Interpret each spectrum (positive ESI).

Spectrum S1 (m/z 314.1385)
268.097, 56 <C16H14NO3+ (loss of C2H6O)>
269.100, 6
286.107, 100 <C16H16NO4+ (loss of C2H4)>
287.111, 11
Annotation?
[M+H]+ of C18H19NO4, probably Coumarin 314, CCOC(=O)c1cc2cc3c4c(c2oc1=O)CCCN4CCC3. Estimated probability 0.86. RT 937 s.
Candidates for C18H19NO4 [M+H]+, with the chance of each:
- Coumarin 314, CCOC(=O)c1cc2cc3c4c(c2oc1=O)CCCN4CCC3: 0.86
- none of these: 0.14

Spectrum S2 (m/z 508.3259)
60.081, 2
73.028, 2
86.096, 4
104.107, 100 <C5H14NO+>
105.110, 4
132.102, 27 <C6H14NO2+>
133.106, 1
508.326, 13 <C28H46NO7+ precursor>
Annotation?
[M+H]+ of C28H45NO7; probably CCC=CCC=CCC=CCC=CCC=CCC(=O)OCC(O)COC(OCC[N+](C)(C)C)C(=O)[O-] or a near isomer. Estimated probability 0.71. RT 918 s.
Candidates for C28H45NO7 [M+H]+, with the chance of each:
- CCC=CCC=CCC=CCC=CCC=CCC(=O)OCC(O)COC(OCC[N+](C)(C)C)C(=O)[O-]: 0.71
- none of these: 0.29

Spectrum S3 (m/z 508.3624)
76.039, 22 <C2H6NO2+>
107.086, 8 <C8H11+>
118.086, 21 <C5H12NO2+>
149.023, 8 <C8H5O3+>
158.081, 15 <C7H12NO3+>
159.117, 10 <C12H15+>
187.148, 7 <C14H19+>
197.132, 7 <C15H17+>
199.148, 12 <C15H19+>
200.128, 12 <C10H18NO3+>
209.132, 24 <C16H17+>
211.148, 7 <C16H19+>
213.164, 26 <C16H21+>
225.164, 12 <C17H21+>
227.143, 28 <C16H19O+>
227.178, 18 <C17H23+>
229.159, 11 <C16H21O+>
239.179, 7 <C18H23+>
241.158, 7 <C17H21O+>
241.195, 7 <C18H25+>
255.175, 9
293.226, 7
295.206, 8
295.242, 8
319.241, 61
337.252, 100
412.282, 12 <C23H40O6+•>
454.333, 13
Identity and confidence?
The ion is C29H50NO6+. Estimated probability 1.00. RT 950 s.

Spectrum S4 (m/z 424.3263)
57.033, 100 <C3H5O+>
59.049, 48 <C3H7O+>
68.990, 4
68.994, 5
75.044, 4 <C3H7O2+>
81.070, 26 <C6H9+>
91.958, 3
97.064, 15 <C6H9O+>
99.080, 47 <C6H11O+>
101.096, 7 <C6H13O+>
108.895, 4
108.902, 4
115.075, 71 <C6H11O2+>
117.091, 15 <C6H13O2+>
127.122, 4
149.023, 7
157.122, 92 <C9H17O2+>
184.834, 4
196.950, 4
217.129, 3
258.192, 4
337.125, 4
Identity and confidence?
[M+NH4]+ of C21H42O7; best candidate, uncertain: C=CCOCC(C)OCC(C)OCC(C)OCC(C)OCC(C)OCC(C)O. Estimated probability 0.62. RT 921 s.
Candidates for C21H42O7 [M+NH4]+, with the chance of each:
- C=CCOCC(C)OCC(C)OCC(C)OCC(C)OCC(C)OCC(C)O: 0.62
- C=CCOC(C)COC(C)COC(C)COC(C)COC(C)COC(C)CO (in silico): 0.03
- none of these: 0.35

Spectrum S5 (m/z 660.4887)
59.049, 100 <C3H7O+>
72.105, 6
73.935, 6
73.939, 6
99.079, 5
99.126, 5
103.075, 56 <C5H11O2+>
117.091, 49 <C6H13O2+>
161.116, 10
162.871, 7
171.046, 19
172.140, 6
287.098, 6
313.022, 5
345.969, 19
346.952, 9
351.995, 11
370.007, 27
420.052, 5
422.001, 20
422.989, 33
424.962, 11
440.996, 11
446.043, 23
464.048, 6
557.765, 6
581.357, 6
630.467, 6
Annotation?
Tentative composition C32H70NO12+. Estimated probability 0.51. RT 931 s.

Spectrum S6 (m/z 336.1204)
230.045, 1
308.089, 6 <C16H15NNaO4+ (loss of C2H4)>
309.093, 1
336.120, 100 <C18H19NNaO4+ precursor>
Identity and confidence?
Likely formula C18H19NO4 ([M+Na]+, ion C18H19NNaO4+). Estimated probability 0.73. RT 945 s.

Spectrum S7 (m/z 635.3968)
106.099, 3
149.023, 9 <C8H5O3+>
189.055, 4 <C11H9O3+>
193.049, 6 <C10H9O4+>
215.125, 5 <C9H20NaO4+>
229.104, 12 <C9H18NaO5+>
273.168, 13 <C12H26NaO5+>
287.146, 38 <C12H24NaO6+>
303.713, 3
305.347, 3
307.360, 2
313.199, 3
329.142, 2
331.209, 28 <C15H32NaO6+>
345.188, 53 <C15H30NaO7+>
371.238, 10
389.249, 24 <C18H38NaO7+>
403.230, 44 <C18H36NaO8+>
429.282, 11 <C21H42NaO7+>
447.293, 14
451.216, 11 <C18H36NaO11+ (loss of C12H24O)>
461.272, 22 <C21H42NaO9+ (loss of C9H18O3)>
505.334, 9 <C24H50NaO9+ (loss of C6H10O3)>
519.311, 13
550.543, 2
563.375, 24 <C27H56NaO10+ (loss of C3H4O2)>
577.354, 7 <C27H54NaO11+ (loss of C3H6O)>
635.398, 100 <C30H60NaO12+ precursor>
What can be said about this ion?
Likely formula C30H60O12 ([M+Na]+, ion C30H60NaO12+). This scan alone may not settle the call. Estimated probability 0.89. RT 923 s.

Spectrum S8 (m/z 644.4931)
59.049, 100 <C3H7O+>
104.135, 6
115.074, 15 <C6H11O2+>
117.091, 64 <C6H13O2+>
119.009, 6
124.889, 7
131.070, 15 <C6H11O3+>
134.917, 7
175.117, 6
175.131, 11
213.856, 7
233.795, 7
316.268, 7
364.022, 7
372.002, 11
423.997, 12
448.035, 7
455.783, 8
532.290, 7
539.645, 7
Annotation?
Likely formula C32H66O11 ([M+NH4]+, ion C32H70NO11+). This scan alone may not settle the call. Estimated probability 0.90. RT 922 s.
Candidates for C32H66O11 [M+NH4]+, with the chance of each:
- CCOC(C)COC(C)COC(C)COC(C)COC(C)COC(C)COC(C)COC(C)COC(C)COC(C)CO: 0.39
- none of these: 0.61

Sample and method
Source given for the study: environmental samples
MS platform: Q Exactive
Preparation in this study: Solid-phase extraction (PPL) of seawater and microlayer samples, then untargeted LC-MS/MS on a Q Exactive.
This injection: material: dissolved organic matter; setting: seaspray mesocosm; extract: solid-phase extraction (PPL)
Data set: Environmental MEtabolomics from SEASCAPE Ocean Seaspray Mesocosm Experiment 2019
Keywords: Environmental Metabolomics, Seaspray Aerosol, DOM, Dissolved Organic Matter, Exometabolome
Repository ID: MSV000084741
